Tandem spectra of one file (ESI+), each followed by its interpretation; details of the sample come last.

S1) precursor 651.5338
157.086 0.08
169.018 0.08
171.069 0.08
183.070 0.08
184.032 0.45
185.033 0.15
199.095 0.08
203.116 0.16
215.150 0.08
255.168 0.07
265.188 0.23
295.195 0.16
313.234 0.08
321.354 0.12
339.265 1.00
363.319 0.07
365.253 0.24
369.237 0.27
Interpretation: Ion formula C43H71O4+; adduct and structure open. This scan alone may not settle the call. Some main peaks are unassigned, so the spectrum may be mixed. Observed at 963 s.

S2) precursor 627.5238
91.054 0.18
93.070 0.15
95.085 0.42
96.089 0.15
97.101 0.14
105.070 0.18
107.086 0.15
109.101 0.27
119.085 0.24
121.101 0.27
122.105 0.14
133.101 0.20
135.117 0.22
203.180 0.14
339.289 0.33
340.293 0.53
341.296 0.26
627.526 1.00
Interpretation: Ion formula probably C41H69O4+. What was isolated is the M+2 isotope of that ion. (p = 0.51). Observed at 908 s.

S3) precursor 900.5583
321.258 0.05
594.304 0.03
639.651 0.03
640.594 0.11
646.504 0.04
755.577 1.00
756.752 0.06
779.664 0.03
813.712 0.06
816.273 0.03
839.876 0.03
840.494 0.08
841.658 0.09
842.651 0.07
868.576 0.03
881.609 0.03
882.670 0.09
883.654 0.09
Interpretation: Ion formula probably C47H83NO13P+. Observed at 878 s.

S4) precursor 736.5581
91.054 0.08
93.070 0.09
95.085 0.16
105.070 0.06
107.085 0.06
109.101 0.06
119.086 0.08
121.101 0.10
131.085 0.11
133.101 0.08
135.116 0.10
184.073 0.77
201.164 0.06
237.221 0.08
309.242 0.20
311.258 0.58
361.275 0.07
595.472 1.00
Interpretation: Small ions: 135.116 C10H15+, 133.101 C10H13+, 131.085 C10H11+, 121.101 C9H13+, 119.086 C9H11+, 109.101 C8H13+, 107.085 C8H11+, 105.070 C8H9+, 95.085 C7H11+, 93.070 C7H9+, 91.054 C7H7+. Observed at 951 s.

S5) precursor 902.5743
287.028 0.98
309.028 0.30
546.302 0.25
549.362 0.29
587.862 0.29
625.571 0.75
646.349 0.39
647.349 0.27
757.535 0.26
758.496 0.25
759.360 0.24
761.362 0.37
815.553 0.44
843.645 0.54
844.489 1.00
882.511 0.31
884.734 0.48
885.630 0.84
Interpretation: Ion formula probably C47H85NO13P+. Observed at 924 s.

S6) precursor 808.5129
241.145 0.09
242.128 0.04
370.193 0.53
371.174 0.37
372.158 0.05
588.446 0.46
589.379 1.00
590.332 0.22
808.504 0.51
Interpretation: Ion formula probably C48H69N3NaO6+. What was isolated is the M+2 isotope of that ion. (p = 0.67). Observed at 856 s.

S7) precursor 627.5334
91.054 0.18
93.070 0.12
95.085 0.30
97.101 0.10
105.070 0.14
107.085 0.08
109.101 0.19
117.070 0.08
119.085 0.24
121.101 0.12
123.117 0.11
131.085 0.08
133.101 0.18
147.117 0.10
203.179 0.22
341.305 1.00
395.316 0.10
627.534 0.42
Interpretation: Ion formula probably C41H71O4+. Observed at 1022 s.
Fragment ions: 91.054: C7H7+ | 93.070: C7H9+ | 95.085: C7H11+ | 97.101: C7H13+ | 105.070: C8H9+ | 107.085: C8H11+ | 109.101: C8H13+ | 117.070: C9H9+ | 119.085: C9H11+ | 121.101: C9H13+ | 123.117: C9H15+ | 131.085: C10H11+ | 133.101: C10H13+ | 147.117: C11H15+ | 203.179: C15H23+ | 341.305: C21H41O3+ | 395.316: C24H43O4+ | 627.534: C41H71O4+ (precursor)

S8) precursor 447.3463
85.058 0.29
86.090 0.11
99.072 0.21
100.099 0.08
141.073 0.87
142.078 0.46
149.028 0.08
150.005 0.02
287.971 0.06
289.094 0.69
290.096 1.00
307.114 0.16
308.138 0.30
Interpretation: Ion formula probably C28H47O4+. This scan alone may not settle the call. Some main peaks are unassigned, so the spectrum may be mixed. Observed at 927 s.

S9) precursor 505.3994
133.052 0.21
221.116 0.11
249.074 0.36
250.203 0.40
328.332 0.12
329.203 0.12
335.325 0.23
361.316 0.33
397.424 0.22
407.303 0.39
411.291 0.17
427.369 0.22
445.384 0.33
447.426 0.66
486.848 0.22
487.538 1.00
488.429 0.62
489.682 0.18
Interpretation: Ion formula probably C30H53N2O4+. This scan alone may not settle the call. Some main peaks are unassigned, so the spectrum may be mixed. Observed at 940 s.

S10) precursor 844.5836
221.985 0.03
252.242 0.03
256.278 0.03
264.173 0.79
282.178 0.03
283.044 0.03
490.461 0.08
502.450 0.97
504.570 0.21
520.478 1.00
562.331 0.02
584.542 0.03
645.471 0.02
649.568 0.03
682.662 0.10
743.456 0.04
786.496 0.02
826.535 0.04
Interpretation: Tentatively the lipid PE 44:8 (C49H82NO8P, [M+H]+). This scan alone may not settle the call. (p = 0.66). Observed at 870 s.
Fragment ions: 264.173: C12H27NO3P+ | 490.461: C32H60NO2+

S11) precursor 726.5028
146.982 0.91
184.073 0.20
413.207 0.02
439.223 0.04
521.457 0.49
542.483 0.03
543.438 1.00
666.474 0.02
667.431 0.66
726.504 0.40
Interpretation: C38H74NNaO8P+; most likely C38H74NO8P as [M+Na]+. No structure assigned. Class: Glycerophospholipids. (p = 0.87). Observed at 971 s.
Fragment ions: 146.982: C2H5NaO4P+ | 439.223: C21H37NaO6P+ | 521.457: C33H61O4+ | 543.438: C33H60NaO4+ | 667.431: C35H65NaO8P+ (C3H9N lost) | 726.504: C38H74NNaO8P+ (precursor)

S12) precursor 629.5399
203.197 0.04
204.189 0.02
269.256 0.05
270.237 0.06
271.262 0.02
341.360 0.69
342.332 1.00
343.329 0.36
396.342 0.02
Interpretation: Ion formula probably C41H71O4+. What was isolated is the M+2 isotope of that ion. Observed at 1023 s.

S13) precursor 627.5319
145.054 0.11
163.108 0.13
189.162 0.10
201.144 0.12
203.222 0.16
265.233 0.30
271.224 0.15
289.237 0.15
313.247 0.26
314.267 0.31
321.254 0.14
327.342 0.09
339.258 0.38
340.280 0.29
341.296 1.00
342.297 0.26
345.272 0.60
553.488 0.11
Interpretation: Ion formula C41H71O4+; adduct and structure open. This scan alone may not settle the call. Some main peaks are unassigned, so the spectrum may be mixed. Observed at 954 s.

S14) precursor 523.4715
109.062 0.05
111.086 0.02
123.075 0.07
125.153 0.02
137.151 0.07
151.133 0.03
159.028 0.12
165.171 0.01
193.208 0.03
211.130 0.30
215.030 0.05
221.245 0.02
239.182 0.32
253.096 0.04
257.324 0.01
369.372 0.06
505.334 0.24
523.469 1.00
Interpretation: Ion formula C33H63O4+; adduct and structure open. This scan alone may not settle the call. Observed at 891 s.

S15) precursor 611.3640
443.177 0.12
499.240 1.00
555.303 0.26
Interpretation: Ion formula probably C40H52O3P+. Class: Benzene and substituted derivatives. (p = 0.66). Observed at 981 s.
Possible structures for C40H51O3P [M+H]+ (probability): CC(C)(C)c1ccc(OP(Oc2ccc(-c3ccccc3)cc2)Oc2ccc(C(C)(C)C)cc2C(C)(C)C)c(C(C)(C)C)c1 (in silico) (10%) | not listed (90%)
Fragment ions: 443.177: C28H28O3P+ | 499.240: C32H36O3P+ | 555.303: C36H44O3P+ (C4H8 lost)

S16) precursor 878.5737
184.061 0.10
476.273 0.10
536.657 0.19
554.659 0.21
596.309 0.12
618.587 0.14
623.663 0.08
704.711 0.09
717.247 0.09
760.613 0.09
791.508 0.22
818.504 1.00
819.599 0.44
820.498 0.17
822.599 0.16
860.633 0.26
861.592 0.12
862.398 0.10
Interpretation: Ion formula probably C45H85NO13P+. Another ion of the same compound would help confirm this. Some main peaks are unassigned, so the spectrum may be mixed. Observed at 994 s.

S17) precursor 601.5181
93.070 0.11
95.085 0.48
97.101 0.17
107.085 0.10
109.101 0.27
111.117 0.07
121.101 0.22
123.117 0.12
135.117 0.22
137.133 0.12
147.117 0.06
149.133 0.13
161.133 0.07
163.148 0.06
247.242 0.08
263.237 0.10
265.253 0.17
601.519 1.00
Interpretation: C39H69O4+; most likely C39H70O5 as [M+H-H2O]+. No structure assigned. (p = 0.84). Observed at 925 s.
Fragment ions: 93.070: C7H9+ | 95.085: C7H11+ | 97.101: C7H13+ | 107.085: C8H11+ | 109.101: C8H13+ | 111.117: C8H15+ | 121.101: C9H13+ | 123.117: C9H15+ | 135.117: C10H15+ | 137.133: C10H17+ | 147.117: C11H15+ | 149.133: C11H17+ | 161.133: C12H17+ | 163.148: C12H19+ | 247.242: C18H31+ | 263.237: C18H31O+ | 265.253: C18H33O+ | 601.519: C39H69O4+ (precursor)

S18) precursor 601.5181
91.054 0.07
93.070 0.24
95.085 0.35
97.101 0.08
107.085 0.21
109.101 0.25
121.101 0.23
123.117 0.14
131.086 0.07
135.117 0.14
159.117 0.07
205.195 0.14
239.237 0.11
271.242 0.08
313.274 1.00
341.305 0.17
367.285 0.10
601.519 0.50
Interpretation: Ion formula probably C39H69O4+. Observed at 991 s.
Fragment ions: 91.054: C7H7+ | 93.070: C7H9+ | 95.085: C7H11+ | 97.101: C7H13+ | 107.085: C8H11+ | 109.101: C8H13+ | 121.101: C9H13+ | 123.117: C9H15+ | 131.086: C10H11+ | 135.117: C10H15+ | 159.117: C12H15+ | 205.195: C15H25+ | 239.237: C16H31O+ | 271.242: C20H31+ | 313.274: C19H37O3+ | 341.305: C21H41O3+ | 367.285: C22H39O4+ | 601.519: C39H69O4+ (precursor)

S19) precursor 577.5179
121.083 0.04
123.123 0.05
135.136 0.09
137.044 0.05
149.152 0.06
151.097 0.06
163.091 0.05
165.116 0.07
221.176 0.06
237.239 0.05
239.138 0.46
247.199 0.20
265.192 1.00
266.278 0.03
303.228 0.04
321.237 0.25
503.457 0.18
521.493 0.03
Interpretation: Ion formula C37H69O4+; adduct and structure open. This scan alone may not settle the call. Observed at 999 s.

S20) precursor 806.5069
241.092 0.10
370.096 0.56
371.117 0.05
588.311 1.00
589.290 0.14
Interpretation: Ion formula probably C48H69N3NaO6+. This scan alone may not settle the call. Observed at 860 s.

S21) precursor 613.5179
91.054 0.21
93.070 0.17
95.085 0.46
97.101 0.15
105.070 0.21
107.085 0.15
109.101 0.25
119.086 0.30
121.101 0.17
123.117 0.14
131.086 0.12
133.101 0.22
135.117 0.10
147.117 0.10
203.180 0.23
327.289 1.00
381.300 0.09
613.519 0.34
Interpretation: Ion formula probably C40H69O4+. Observed at 957 s.
Fragment ions: 91.054: C7H7+ | 93.070: C7H9+ | 95.085: C7H11+ | 97.101: C7H13+ | 105.070: C8H9+ | 107.085: C8H11+ | 109.101: C8H13+ | 119.086: C9H11+ | 121.101: C9H13+ | 123.117: C9H15+ | 131.086: C10H11+ | 133.101: C10H13+ | 135.117: C10H15+ | 147.117: C11H15+ | 203.180: C15H23+ | 327.289: C20H39O3+ | 381.300: C23H41O4+ | 613.519: C40H69O4+ (precursor)

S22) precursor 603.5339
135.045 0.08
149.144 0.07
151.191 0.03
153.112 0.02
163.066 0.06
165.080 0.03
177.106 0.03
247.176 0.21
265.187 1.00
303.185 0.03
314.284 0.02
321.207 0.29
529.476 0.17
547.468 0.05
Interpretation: Ion formula C39H71O4+; adduct and structure open. This scan alone may not settle the call. Observed at 1010 s.

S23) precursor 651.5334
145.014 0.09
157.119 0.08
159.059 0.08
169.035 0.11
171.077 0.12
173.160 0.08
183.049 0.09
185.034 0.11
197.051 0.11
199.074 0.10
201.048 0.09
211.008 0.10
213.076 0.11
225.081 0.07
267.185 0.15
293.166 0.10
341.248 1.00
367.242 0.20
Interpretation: Ion formula C43H71O4+; adduct and structure open. This scan alone may not settle the call. Observed at 994 s.

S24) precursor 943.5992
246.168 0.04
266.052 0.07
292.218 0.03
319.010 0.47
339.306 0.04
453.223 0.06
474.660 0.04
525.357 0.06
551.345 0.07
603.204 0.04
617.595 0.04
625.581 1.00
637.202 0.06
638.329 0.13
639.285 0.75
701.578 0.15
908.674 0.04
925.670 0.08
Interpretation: Ion formula probably C49H88N2O13P+. Another ion of the same compound would help confirm this. (p = 0.58). Observed at 918 s.
Fragment ions: 266.052: C8H12NO9+ | 319.010: C13H8N2O6P+ | 525.357: C33H49O5+ | 551.345: C26H52N2O8P+ | 638.329: C29H53NO12P+

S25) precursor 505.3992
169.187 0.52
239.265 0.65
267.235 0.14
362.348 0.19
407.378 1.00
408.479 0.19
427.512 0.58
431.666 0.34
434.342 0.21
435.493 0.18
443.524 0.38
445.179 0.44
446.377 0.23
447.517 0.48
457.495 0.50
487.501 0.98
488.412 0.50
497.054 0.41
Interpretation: Ion formula probably C30H53N2O4+. This scan alone may not settle the call. Some main peaks are unassigned, so the spectrum may be mixed. Observed at 904 s.

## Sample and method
Organism or sample type: Homo sapiens
Acquired on: LTQ Orbitrap Velos
Material: cultured cells (lipid extract)
Method: positive ion mode lipidomics, LC-MS/MS
Strain: Huh7 cell line
Treatment: Zika virus infection
Time: 48 h post infection
Study: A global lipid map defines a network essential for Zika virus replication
